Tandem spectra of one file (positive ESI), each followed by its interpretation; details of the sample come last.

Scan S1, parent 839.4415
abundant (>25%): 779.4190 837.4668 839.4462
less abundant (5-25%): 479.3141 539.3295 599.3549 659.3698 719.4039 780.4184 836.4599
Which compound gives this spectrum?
Losses from the precursor: C2H4O2 to 779.4190. tR 402 s.

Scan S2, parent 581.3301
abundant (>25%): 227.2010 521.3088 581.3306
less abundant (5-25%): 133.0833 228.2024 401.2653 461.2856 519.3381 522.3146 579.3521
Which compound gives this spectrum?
Tentative composition C31H49O10+. This scan alone may not settle the call. tR 402 s.

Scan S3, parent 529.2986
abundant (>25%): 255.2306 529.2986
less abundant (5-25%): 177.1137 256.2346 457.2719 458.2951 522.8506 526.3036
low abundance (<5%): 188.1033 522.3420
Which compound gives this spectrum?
Tentative composition C28H41N4O6+. This spectrum alone may not be enough to confirm it. tR 403 s.

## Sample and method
Organism: Homo sapiens
Instrument: maXis
Study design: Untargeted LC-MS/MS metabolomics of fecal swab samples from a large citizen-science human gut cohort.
Clinical group: healthy
Extract: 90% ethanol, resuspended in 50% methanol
Material: feces
Dataset: AmericanGut3K dataset
